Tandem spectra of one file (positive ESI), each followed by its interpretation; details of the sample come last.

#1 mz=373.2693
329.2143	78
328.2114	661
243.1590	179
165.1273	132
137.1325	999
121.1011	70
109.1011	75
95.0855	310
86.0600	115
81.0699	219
Best ion formula, uncertain: C19H37N2O5+. Another ion of the same compound would help confirm this. It comes off at 287 s.
Annotated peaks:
81.0699 C6H9+
86.0600 C4H8NO+
95.0855 C7H11+
109.1011 C8H13+
137.1325 C10H17+
165.1273 C11H17O+
243.1590 C13H23O4+
328.2114 C17H30NO5+

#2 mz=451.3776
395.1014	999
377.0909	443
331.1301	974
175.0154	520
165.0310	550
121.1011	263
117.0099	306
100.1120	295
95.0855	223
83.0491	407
Best ion formula, uncertain: C28H51O4+. Some main peaks are unassigned, so the spectrum may be mixed. It comes off at 288 s.

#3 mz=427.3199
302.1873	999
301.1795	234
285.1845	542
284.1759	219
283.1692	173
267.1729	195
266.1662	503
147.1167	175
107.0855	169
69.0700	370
C28H43O3+; most likely C28H42O3 as [M+H]+. No structure assigned. Class: Steroids and steroid derivatives. It comes off at 289 s.
Annotated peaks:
69.0700 C5H9+
107.0855 C8H11+
147.1167 C11H15+
266.1662 C19H22O+•
283.1692 C19H23O2+
285.1845 C19H25O2+
301.1795 C19H25O3+
302.1873 C19H26O3+•

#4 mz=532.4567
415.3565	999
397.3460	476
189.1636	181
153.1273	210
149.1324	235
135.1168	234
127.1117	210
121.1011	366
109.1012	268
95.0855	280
Tentative formulas, best first: C30H62NO6+ (88% of fragment height). The first would be C30H58O6 as [M+NH4]+. Assuming C30H62NO6+: main product ions: 415.3565 C28H47O2+, 189.1636 C14H21+, 153.1273 C10H17O+, 149.1324 C11H17+, 135.1168 C10H15+, 127.1117 C8H15O+, 109.1012 C8H13+, 95.0855 C7H11+. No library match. It comes off at 289 s.

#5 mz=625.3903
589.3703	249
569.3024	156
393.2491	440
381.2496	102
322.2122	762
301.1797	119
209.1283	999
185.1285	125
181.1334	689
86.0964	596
Best ion formula, uncertain: C30H53N6O8+. It comes off at 290 s.
Annotated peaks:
86.0964 C5H12N+
181.1334 C10H17N2O+
185.1285 C9H17N2O2+
209.1283 C11H17N2O2+
301.1797 C19H25O3+
322.2122 C17H28N3O3+
381.2496 C19H33N4O4+
589.3703 C30H49N6O6+

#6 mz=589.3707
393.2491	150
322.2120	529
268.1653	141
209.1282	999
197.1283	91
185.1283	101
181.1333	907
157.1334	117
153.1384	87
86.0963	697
Best ion formula, uncertain: C30H49N6O6+. It comes off at 290 s.
Annotated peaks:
86.0963 C5H12N+
153.1384 C9H17N2+
157.1334 C8H17N2O+
181.1333 C10H17N2O+
185.1283 C9H17N2O2+
197.1283 C10H17N2O2+
209.1282 C11H17N2O2+
268.1653 C13H22N3O3+
322.2120 C17H28N3O3+
393.2491 C20H33N4O4+

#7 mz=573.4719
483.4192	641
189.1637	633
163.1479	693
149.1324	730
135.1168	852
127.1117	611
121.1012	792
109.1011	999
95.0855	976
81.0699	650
Tentative formulas, best first: C33H65O7+ (95% of fragment height). The first would be C33H64O7 as [M+H]+. Assuming C33H65O7+: assigned ions: 483.4192 C33H55O2+, 189.1637 C14H21+, 163.1479 C12H19+, 149.1324 C11H17+, 135.1168 C10H15+, 127.1117 C8H15O+, 109.1011 C8H13+, 95.0855 C7H11+, 81.0699 C6H9+. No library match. It comes off at 292 s.

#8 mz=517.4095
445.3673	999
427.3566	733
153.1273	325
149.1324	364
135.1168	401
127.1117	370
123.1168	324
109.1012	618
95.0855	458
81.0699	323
Tentative formulas, best first: C29H57O7+ (92% of fragment height). The first would be C29H56O7 as [M+H]+. Assuming C29H57O7+: assigned ions: 445.3673 C29H49O3+, 427.3566 C29H47O2+, 153.1273 C10H17O+, 149.1324 C11H17+, 135.1168 C10H15+, 127.1117 C8H15O+, 123.1168 C9H15+, 109.1012 C8H13+, 95.0855 C7H11+, 81.0699 C6H9+. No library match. It comes off at 295 s.

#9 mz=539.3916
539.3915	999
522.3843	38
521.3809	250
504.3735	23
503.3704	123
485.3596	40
Mass differences fit H2O to 521.3809, 2 H2O to 503.3704, 3 H2O to 485.3596. Tentative formulas, best first: C29H56NaO7+ (73% of fragment height). The first would be C29H56O7 as [M+Na]+. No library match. It comes off at 295 s.

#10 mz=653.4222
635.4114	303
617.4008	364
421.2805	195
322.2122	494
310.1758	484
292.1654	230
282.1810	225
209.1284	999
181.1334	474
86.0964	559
C32H57N6O8+; most likely C32H56N6O8 as [M+H]+. No structure assigned. Class: Carboxylic acids and derivatives. It comes off at 295 s.
Annotated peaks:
86.0964 C5H12N+
181.1334 C10H17N2O+
209.1284 C11H17N2O2+
282.1810 C14H24N3O3+
292.1654 C15H22N3O3+
310.1758 C15H24N3O4+
322.2122 C17H28N3O3+
617.4008 C32H53N6O6+
635.4114 C32H55N6O7+

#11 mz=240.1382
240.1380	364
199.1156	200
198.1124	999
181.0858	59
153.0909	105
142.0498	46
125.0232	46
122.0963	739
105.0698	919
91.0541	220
C16H18NO+; most likely C16H17NO as [M+H]+. No structure assigned. It comes off at 296 s.
Candidates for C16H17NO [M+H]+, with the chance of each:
2-phenyl-N-(2-phenylethyl)acetamide, O=C(Cc1ccccc1)NCCc1ccccc1, p=13%
something else, p=87%
Annotated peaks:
91.0541 C7H7+
105.0698 C8H9+
122.0963 C8H12N+
240.1380 C16H18NO+ (precursor)

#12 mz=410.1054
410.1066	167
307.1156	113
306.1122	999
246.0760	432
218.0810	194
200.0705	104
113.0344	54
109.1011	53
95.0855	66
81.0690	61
Tentative formulas, best first: C22H20NO5S+ (71% of fragment height). The first would be C22H19NO5S as [M+H]+. Assuming C22H20NO5S+: fragments: 306.1122 C19H16NO3+, 246.0760 C13H12NO4+, 218.0810 C12H12NO3+, 200.0705 C12H10NO2+, 109.1011 C8H13+, 95.0855 C7H11+, 81.0690 C6H9+. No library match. It comes off at 297 s.

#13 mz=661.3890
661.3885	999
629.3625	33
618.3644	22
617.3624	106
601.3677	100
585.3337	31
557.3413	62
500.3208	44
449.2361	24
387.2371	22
C31H54N6NaO8+; most likely C31H54N6O8 as [M+Na]+. No structure assigned. It comes off at 298 s.
Annotated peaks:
557.3413 C27H46N6NaO5+
601.3677 C29H50N6NaO6+
617.3624 C29H50N6NaO7+
629.3625 C30H50N6NaO7+
661.3885 C31H54N6NaO8+ (precursor)

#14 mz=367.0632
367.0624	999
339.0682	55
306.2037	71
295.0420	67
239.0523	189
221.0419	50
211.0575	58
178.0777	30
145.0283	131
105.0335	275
Mass differences fit CO to 339.0682. Tentative formulas, best first: C20H15O5S+ (83% of fragment height); C14H16NaO10+ (76% of fragment height). Assuming C20H15O5S+: peaks explained: 339.0682 C19H15O4S+, 295.0420 C17H11O3S+, 239.0523 C15H11OS+, 221.0419 C15H9S+, 211.0575 C14H11S+, 145.0283 C9H5O2+, 105.0335 C7H5O+. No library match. It comes off at 299 s.

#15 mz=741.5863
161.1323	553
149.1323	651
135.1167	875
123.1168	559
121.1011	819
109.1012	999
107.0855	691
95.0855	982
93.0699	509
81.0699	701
Tentative formulas, best first: C43H81O9+ (100% of fragment height). The first would be C43H80O9 as [M+H]+. Assuming C43H81O9+: fragments: 161.1323 C12H17+, 149.1323 C11H17+, 135.1167 C10H15+, 123.1168 C9H15+, 109.1012 C8H13+, 107.0855 C8H11+, 95.0855 C7H11+, 93.0699 C7H9+, 81.0699 C6H9+. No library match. It comes off at 301 s.

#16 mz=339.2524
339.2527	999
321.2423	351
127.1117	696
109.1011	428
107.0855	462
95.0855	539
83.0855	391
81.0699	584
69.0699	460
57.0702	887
A weak lead: MG 17:3, C20H34O4, [M+H]+. It comes off at 301 s.
Annotated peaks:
57.0702 C4H9+
69.0699 C5H9+
81.0699 C6H9+
83.0855 C6H11+
95.0855 C7H11+
107.0855 C8H11+
109.1011 C8H13+
127.1117 C8H15O+
321.2423 C20H33O3+
339.2527 C20H35O4+ (precursor)

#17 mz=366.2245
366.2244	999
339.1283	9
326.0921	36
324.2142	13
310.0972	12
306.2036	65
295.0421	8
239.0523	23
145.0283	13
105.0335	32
Best ion formula, uncertain: C18H33NNaO5+. It comes off at 301 s.
Annotated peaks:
105.0335 C7H5O+
145.0283 C9H5O2+
306.2036 C16H29NNaO3+
324.2142 C16H31NNaO4+
366.2244 C18H33NNaO5+ (precursor)

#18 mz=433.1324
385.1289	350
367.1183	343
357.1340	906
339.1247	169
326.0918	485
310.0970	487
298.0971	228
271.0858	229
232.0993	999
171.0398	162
C23H21N4O3S+; most likely C23H20N4O3S as [M+H]+. No structure assigned. It comes off at 301 s.
Annotated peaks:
298.0971 C19H12N3O+
310.0970 C20H12N3O+
326.0918 C20H12N3O2+
339.1247 C21H15N4O+
357.1340 C21H17N4O2+
367.1183 C22H15N4O2+
385.1289 C22H17N4O3+

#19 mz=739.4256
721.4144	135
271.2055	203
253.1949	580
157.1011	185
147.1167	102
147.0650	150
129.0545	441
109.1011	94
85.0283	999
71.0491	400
[M+H]+ of C39H62O13; a weak lead is CC1OC(OC2C(OC3CCC4(C)C(=CCC5C4CCC4(C)C5CC5OC6(CCC(CO)CO6)C(C)C54)C3)OC(CO)C(O)C2O)C(O)C(O)C1O or something close to it. Class: Steroids and steroid derivatives. It comes off at 303 s.
Annotated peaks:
71.0491 C4H7O+
85.0283 C4H5O2+
109.1011 C8H13+
129.0545 C6H9O3+
147.0650 C6H11O4+
147.1167 C11H15+
157.1011 C12H13+
253.1949 C19H25+
271.2055 C19H27O+
721.4144 C39H61O12+

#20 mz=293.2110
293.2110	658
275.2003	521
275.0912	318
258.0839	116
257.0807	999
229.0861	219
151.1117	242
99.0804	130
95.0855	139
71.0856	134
Composition C18H29O3+; not identified further. It comes off at 303 s.

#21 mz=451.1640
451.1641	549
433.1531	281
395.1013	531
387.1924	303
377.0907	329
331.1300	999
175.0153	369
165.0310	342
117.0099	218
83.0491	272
Best ion formula, uncertain: C19H33O8P2+. It comes off at 303 s.
Annotated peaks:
83.0491 C5H7O+
165.0310 C5H10O4P+
175.0153 C6H8O4P+
377.0907 C15H23O7P2+
395.1013 C15H25O8P2+
433.1531 C19H31O7P2+
451.1641 C19H33O8P2+ (precursor)

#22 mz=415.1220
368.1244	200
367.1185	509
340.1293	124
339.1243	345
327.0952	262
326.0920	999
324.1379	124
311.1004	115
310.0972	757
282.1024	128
Best ion formula, uncertain: C23H19N4O2S+. Another ion of the same compound would help confirm this. It comes off at 303 s.
Annotated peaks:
282.1024 C19H12N3+
310.0972 C20H12N3O+
326.0920 C20H12N3O2+
339.1243 C21H15N4O+
367.1185 C22H15N4O2+

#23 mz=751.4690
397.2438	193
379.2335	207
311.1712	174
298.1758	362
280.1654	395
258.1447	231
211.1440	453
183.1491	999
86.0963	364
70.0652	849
Low-mass fragments fit 86.0963 C5H12N+, 70.0652 C4H8N+. Possible markers: 86.0963 (leucine or isoleucine immonium), 70.0652 (proline immonium). Tentative formulas, best first: C35H67N4O13+ (100% of fragment height). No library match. It comes off at 304 s.

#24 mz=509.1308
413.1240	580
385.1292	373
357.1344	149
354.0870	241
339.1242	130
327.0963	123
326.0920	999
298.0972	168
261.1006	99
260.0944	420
Tentative formulas, best first: C25H25N4O4S2+ (100% of fragment height). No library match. It comes off at 304 s.

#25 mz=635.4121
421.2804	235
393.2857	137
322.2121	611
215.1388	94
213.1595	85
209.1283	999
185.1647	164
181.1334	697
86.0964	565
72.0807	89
C32H55N6O7+; most likely C32H54N6O7 as [M+H]+. No structure assigned. Class: Carboxylic acids and derivatives. It comes off at 306 s.
Annotated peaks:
72.0807 C4H10N+
86.0964 C5H12N+
181.1334 C10H17N2O+
185.1647 C10H21N2O+
209.1283 C11H17N2O2+
213.1595 C11H21N2O2+
215.1388 C10H19N2O3+
322.2121 C17H28N3O3+
421.2804 C22H37N4O4+

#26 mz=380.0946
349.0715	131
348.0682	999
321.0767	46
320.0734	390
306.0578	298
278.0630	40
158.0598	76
Mass differences fit CH4O to 348.0682, C2H4O2 to 320.0734. Tentative formulas, best first: C21H18NO4S+ (76% of fragment height). The first would be C21H17NO4S as [M+H]+. Assuming C21H18NO4S+: main product ions: 348.0682 C20H14NO3S+, 320.0734 C19H14NO2S+, 306.0578 C18H12NO2S+, 278.0630 C17H12NOS+, 158.0598 C10H8NO+. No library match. It comes off at 306 s.

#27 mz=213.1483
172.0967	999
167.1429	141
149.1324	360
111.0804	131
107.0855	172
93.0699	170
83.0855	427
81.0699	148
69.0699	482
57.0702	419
Composition C12H21O3+; not identified further. It comes off at 307 s.
Annotated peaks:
57.0702 C4H9+
69.0699 C5H9+
81.0699 C6H9+
83.0855 C6H11+
93.0699 C7H9+
107.0855 C8H11+
111.0804 C7H11O+
149.1324 C11H17+
167.1429 C11H19O+

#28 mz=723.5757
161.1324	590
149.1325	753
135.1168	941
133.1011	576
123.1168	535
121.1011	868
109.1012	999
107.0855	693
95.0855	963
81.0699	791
Tentative formulas, best first: C43H79O8+ (100% of fragment height). The first would be C43H78O8 as [M+H]+. Assuming C43H79O8+: fragment formulas: 161.1324 C12H17+, 149.1325 C11H17+, 135.1168 C10H15+, 133.1011 C10H13+, 123.1168 C9H15+, 109.1012 C8H13+, 107.0855 C8H11+, 95.0855 C7H11+, 81.0699 C6H9+. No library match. It comes off at 307 s.

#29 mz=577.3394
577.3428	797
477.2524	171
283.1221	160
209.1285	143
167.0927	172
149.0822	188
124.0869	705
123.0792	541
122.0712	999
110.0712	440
Low-mass fragments fit 167.0927 C7H11N4O+, 149.0822 C7H9N4+, 124.0869 C6H10N3+, 122.0712 C6H8N3+, 110.0712 C5H8N3+. Possible markers: 110.0712 (histidine immonium). Tentative formulas, best first: C30H49N4O5S+ (100% of fragment height). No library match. It comes off at 308 s.

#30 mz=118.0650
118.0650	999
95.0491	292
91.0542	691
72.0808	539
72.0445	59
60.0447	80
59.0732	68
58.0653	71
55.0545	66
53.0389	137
Best ion formula, uncertain: C8H8N+. It comes off at 308 s.

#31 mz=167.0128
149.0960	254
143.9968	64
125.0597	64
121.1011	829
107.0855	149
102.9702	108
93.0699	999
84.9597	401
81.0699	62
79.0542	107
Likely inorganic or metal-containing ion. This scan alone may not settle the call. It comes off at 308 s.

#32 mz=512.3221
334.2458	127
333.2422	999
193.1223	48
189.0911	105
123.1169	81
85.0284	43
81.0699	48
C27H46NO8+; most likely C27H42O8 as [M+NH4]+. No structure assigned. It comes off at 310 s.
Annotated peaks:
81.0699 C6H9+
85.0284 C4H5O2+
123.1169 C9H15+
189.0911 C12H13O2+
193.1223 C12H17O2+
333.2422 C21H33O3+

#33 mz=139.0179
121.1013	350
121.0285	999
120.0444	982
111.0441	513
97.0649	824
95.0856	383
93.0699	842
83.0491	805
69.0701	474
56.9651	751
Reads as calcium adduct ion (CaC4H7N2O+). This scan alone may not settle the call. It comes off at 311 s.

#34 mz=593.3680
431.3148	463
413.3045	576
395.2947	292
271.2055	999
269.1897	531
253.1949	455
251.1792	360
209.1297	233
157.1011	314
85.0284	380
Mass differences fit C6H10O5 to 431.3148, C6H12O6 to 413.3045. Low-mass fragments fit 157.1011 C12H13+, 85.0284 C4H5O2+. No confident formula. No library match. It comes off at 311 s.

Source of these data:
Species: Alternaria
Mass spectrometer: Q Exactive
Sample: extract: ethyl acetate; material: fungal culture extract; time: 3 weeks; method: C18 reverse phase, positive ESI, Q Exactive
Dataset: Chemical and Genetic Fungal Diversity
MassIVE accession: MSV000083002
